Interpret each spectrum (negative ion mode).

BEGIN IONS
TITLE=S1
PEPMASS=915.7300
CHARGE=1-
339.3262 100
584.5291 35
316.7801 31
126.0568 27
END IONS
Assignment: Tentatively CCCCCCCCCCCCCCCCCCCCCC(=O)OCC1OC(OC2CCC3(C)C(=CCC4C3CCC3(C)C(C(C)CCCC(C)C)CCC43)C2)C(O)C(O)C1O or a related isomer (C55H98O7, [M+HCOO]-). Estimated probability 0.50. RT 1628 s. Collision energy 21.5.
Fragment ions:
339.3262 C22H43O2-
Chance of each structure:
CCCCCCCCCCCCCCCCCCCCCC(=O)OCC1OC(OC2CCC3(C)C(=CCC4C3CCC3(C)C(C(C)CCCC(C)C)CCC43)C2)C(O)C(O)C1O as [M+HCOO]-: 37%
CCCCCCCCCCCCCCCCCCC(=O)OCC1OC(OC2CCC3(C)C(=CCC4C3CCC3(C)C(C(C)CCC(CC)C(C)C)CCC43)C2)C(O)C(O)C1O as [M+CH3COO]-: 6%
something else: 57%

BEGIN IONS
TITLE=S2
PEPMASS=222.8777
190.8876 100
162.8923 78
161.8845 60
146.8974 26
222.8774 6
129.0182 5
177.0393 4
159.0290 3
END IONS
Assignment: Reads as inorganic or metal-containing ion. Estimated probability 0.80. RT 1626 s. Collision energy 21.5.

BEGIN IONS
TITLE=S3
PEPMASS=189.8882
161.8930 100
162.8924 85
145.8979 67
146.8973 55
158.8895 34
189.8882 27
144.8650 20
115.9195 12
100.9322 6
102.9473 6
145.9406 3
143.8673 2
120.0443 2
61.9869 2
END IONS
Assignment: Reads as inorganic or metal-containing ion. Estimated probability 0.80. RT 1625 s. Collision energy 21.5.

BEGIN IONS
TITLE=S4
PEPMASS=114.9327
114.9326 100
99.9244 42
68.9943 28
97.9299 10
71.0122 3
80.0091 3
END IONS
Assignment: Reads as inorganic or metal-containing ion. This scan alone may not settle the call. Estimated probability 0.78. RT 1627 s. Collision energy 21.5.

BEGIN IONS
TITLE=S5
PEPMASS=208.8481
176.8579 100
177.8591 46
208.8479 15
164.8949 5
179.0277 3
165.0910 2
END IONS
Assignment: Reads as inorganic or metal-containing ion. Estimated probability 0.80. RT 1625 s. Collision energy 21.5.

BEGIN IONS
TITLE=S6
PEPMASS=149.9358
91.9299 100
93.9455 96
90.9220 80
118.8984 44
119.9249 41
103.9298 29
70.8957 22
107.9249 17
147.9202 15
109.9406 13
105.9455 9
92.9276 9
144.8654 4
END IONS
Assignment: Reads as inorganic or metal-containing ion. Estimated probability 0.80. RT 1628 s. Collision energy 21.5.

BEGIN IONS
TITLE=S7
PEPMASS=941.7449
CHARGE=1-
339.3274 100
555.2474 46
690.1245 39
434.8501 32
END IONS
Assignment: Tentatively CCCCCCCCCCCCCCCCCCCCCC(=O)OCC1OC(OC2CCC3(C)C(=CCC4C3CCC3(C)C(C(C)C=CC(CC)C(C)C)CCC43)C2)C(O)C(O)C1O or a related isomer (C57H100O7, [M+HCOO]-). Some main peaks are unassigned, so the spectrum may be mixed. RT 1625 s. Collision energy 21.5.

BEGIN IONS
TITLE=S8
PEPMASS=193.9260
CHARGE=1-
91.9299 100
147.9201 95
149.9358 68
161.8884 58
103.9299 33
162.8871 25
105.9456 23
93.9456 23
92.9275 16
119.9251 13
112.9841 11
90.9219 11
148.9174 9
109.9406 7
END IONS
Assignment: Reads as inorganic or metal-containing ion. Estimated probability 0.80. RT 1626 s. Collision energy 21.5.

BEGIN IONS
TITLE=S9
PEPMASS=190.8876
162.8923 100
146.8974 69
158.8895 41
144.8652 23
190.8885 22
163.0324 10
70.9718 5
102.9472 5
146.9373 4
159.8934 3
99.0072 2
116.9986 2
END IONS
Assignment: Reads as inorganic or metal-containing ion. Estimated probability 0.80. RT 1626 s. Collision energy 21.5.

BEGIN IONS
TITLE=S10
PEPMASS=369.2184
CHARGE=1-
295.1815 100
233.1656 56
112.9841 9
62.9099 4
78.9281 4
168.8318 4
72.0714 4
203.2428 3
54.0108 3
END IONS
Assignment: Tentative composition C22H29N2O3-. This scan alone may not settle the call. Estimated probability 0.80. RT 1628 s. Collision energy 21.5.
Fragment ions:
233.1656 C14H21N2O-
295.1815 C19H23N2O- (C3H6O2 lost)

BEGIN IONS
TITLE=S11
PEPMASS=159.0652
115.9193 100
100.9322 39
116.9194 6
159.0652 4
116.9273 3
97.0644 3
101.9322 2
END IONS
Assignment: Reads as inorganic or metal-containing ion. Estimated probability 0.80. The spectrum may be mixed. RT 1626 s. Collision energy 21.5.

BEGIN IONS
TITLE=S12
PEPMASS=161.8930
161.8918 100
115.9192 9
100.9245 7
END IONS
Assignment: Reads as inorganic or metal-containing ion. This scan alone may not settle the call. Estimated probability 0.78. The spectrum may be mixed. RT 1625 s. Collision energy 21.5.

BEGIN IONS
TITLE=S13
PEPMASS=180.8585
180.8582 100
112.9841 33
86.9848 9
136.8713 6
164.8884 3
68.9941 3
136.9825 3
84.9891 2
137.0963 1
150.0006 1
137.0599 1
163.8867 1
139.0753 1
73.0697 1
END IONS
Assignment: Reads as inorganic or metal-containing ion. Estimated probability 0.80. The spectrum may be mixed. RT 1627 s. Collision energy 21.5.

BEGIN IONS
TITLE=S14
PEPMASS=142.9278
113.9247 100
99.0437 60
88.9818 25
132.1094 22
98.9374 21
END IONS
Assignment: Reads as inorganic or metal-containing ion. Estimated probability 0.65. The spectrum may be mixed. RT 1627 s. Collision energy 21.5.

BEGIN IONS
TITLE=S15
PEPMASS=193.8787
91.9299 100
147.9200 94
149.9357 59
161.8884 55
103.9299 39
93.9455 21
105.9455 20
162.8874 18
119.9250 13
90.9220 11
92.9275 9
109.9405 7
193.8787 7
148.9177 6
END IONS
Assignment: Reads as inorganic or metal-containing ion. Estimated probability 0.80. The spectrum may be mixed. RT 1627 s. Collision energy 21.5.

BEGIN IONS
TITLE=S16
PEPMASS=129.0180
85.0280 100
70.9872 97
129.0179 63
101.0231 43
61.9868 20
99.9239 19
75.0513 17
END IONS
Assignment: Reads as inorganic or metal-containing ion. This scan alone may not settle the call. Estimated probability 0.78. The spectrum may be mixed. RT 1625 s. Collision energy 21.5.

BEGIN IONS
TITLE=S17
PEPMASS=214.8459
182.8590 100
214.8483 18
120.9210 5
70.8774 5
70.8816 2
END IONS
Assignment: Reads as inorganic or metal-containing ion. This scan alone may not settle the call. Estimated probability 0.78. The spectrum may be mixed. RT 1627 s. Collision energy 21.5.

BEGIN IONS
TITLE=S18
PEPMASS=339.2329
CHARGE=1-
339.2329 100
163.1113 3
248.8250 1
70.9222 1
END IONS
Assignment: Tentative composition C23H31O2-. RT 1628 s. Collision energy 21.5.

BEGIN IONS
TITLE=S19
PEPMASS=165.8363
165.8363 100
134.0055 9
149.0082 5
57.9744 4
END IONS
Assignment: Reads as inorganic or metal-containing ion. This scan alone may not settle the call. Estimated probability 0.78. The spectrum may be mixed. RT 1627 s. Collision energy 21.5.

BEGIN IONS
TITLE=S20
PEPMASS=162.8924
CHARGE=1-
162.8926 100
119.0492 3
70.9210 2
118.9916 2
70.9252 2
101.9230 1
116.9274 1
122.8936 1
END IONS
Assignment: Reads as inorganic or metal-containing ion. Estimated probability 0.80. RT 1626 s. Collision energy 21.5.

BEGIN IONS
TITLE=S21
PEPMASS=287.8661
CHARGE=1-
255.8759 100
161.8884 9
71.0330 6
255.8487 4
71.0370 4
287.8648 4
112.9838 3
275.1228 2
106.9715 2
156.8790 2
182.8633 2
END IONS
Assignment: Reads as inorganic or metal-containing ion. This scan alone may not settle the call. Estimated probability 0.78. RT 1626 s. Collision energy 21.5.

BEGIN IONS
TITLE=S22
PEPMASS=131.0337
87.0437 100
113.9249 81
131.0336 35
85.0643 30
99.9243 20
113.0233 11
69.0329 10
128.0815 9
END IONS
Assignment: Precursor loses CO2 to 87.0437. The spectrum may be mixed. RT 1625 s. Collision energy 21.5.

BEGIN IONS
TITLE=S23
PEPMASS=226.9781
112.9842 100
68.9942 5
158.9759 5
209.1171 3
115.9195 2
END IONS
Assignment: Reads as inorganic or metal-containing ion. Estimated probability 0.80. RT 1628 s. Collision energy 21.5.

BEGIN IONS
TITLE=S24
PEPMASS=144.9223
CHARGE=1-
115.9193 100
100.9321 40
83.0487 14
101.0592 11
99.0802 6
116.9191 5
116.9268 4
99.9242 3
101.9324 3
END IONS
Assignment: Reads as inorganic or metal-containing ion. Estimated probability 0.80. RT 1624 s. Collision energy 21.5.

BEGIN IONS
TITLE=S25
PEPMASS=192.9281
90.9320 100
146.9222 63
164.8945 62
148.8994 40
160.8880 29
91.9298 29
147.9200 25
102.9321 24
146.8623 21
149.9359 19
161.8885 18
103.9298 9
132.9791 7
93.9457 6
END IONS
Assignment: Reads as inorganic or metal-containing ion. Estimated probability 0.80. RT 1625 s. Collision energy 21.5.

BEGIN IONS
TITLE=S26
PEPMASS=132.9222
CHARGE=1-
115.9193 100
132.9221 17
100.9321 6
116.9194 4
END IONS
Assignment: Reads as inorganic or metal-containing ion. This scan alone may not settle the call. Estimated probability 0.78. RT 1625 s. Collision energy 21.5.

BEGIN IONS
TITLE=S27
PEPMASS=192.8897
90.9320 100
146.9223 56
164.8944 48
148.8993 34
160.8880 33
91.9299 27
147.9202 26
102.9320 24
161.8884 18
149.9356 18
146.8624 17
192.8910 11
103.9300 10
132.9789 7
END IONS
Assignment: Reads as inorganic or metal-containing ion. Estimated probability 0.80. The spectrum may be mixed. RT 1627 s. Collision energy 21.5.

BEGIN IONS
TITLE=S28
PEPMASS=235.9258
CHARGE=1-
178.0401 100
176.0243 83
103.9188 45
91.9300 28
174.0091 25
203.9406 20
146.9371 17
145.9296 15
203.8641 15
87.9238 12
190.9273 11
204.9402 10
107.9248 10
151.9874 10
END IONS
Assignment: Reads as inorganic or metal-containing ion. Estimated probability 0.80. RT 1625 s. Collision energy 21.5.

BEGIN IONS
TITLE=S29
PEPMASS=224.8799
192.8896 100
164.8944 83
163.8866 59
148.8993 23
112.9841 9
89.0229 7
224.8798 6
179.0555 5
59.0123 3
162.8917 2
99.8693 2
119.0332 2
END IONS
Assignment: Reads as inorganic or metal-containing ion. Estimated probability 0.80. RT 1626 s. Collision energy 21.5.

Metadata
Organism: Solanum lycopersicum
Acquired on: Thermo Q Exactive Plus Orbitrap
Preparation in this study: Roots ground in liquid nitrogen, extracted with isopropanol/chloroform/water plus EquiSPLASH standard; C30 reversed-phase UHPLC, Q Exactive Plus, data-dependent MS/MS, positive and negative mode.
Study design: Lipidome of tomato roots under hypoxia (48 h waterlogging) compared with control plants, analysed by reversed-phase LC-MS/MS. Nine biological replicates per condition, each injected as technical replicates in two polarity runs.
Method: C30 reversed phase, negative mode
Material: roots
Treatment: control (no waterlogging)
Extract: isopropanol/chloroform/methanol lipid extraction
Strain: Moneymaker
Data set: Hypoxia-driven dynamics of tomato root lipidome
